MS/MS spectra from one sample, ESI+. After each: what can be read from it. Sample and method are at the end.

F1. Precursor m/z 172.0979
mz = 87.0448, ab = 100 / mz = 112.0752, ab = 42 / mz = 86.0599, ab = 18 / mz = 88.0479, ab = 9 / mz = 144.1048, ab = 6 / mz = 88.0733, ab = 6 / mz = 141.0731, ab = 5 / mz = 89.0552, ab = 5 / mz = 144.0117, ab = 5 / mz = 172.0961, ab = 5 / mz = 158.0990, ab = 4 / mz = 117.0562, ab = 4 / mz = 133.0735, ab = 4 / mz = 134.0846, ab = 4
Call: Best ion formula, uncertain: C8H14NO3+. Estimated probability 0.59. Retention time: 660 s.
Annotated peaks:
172.0961: C8H14NO3+ (precursor)
117.0562: C5H9O3+
112.0752: C6H10NO+
87.0448: C4H7O2+
86.0599: C4H8NO+

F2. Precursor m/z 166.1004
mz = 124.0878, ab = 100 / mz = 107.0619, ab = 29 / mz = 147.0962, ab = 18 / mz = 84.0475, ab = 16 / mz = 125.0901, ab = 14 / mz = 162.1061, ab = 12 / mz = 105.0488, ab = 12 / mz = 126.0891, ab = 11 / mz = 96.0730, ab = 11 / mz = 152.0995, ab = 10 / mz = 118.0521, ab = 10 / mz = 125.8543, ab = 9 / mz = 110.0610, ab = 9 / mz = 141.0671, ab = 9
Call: By mass alone: 110.0610 C6H8NO+. Retention time: 633 s.

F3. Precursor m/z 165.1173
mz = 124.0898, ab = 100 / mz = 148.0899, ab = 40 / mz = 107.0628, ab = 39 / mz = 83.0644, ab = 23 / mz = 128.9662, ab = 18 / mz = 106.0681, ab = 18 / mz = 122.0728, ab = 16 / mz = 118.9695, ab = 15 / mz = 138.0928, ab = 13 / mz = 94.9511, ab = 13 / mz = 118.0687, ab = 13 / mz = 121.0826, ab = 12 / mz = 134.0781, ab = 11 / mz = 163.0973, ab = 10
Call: By mass alone: 138.0928 C8H12NO+. Retention time: 662 s.

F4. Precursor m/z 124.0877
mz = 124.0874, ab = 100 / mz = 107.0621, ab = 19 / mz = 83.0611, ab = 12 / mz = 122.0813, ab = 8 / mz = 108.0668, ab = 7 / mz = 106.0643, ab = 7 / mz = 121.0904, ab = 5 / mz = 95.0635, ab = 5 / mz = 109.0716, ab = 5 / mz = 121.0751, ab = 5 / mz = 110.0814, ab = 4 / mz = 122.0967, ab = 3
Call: Best ion formula, uncertain: C6H10N3+. This scan alone may not settle the call. Retention time: 661 s.

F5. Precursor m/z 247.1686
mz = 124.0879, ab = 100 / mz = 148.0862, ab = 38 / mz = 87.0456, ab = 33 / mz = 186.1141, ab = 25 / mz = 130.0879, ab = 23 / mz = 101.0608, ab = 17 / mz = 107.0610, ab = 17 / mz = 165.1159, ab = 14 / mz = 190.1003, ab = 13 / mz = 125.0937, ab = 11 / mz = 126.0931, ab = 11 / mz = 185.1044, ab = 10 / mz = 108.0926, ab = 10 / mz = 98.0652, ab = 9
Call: Best ion formula, uncertain: C16H23O2+. Much of the strong signal is not assigned to this ion. Retention time: 630 s.

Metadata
Species: Zea mays
Instrument: maXis
Preparation in this study: Rhizosphere extracted with 80% methanol; maXis QTOF, C18 column, positive mode, 5 µL injection.
Study design: Bacillus subtilis and Bacillus pumilus were inoculated with maize seed coat in soil and agar, and the rhizosphere was extracted with 80% methanol. The design compares inoculated samples with an LB-only control and soil-and-agar background.
Extract: 80% methanol
Treatment: LB only (control)
Material: maize rhizosphere
Method: C18 column, positive mode, maXis
Data set: 2015 10 05 BacilliInteractions
Keywords: Bacillus Interaction Rhizosphere, Maize
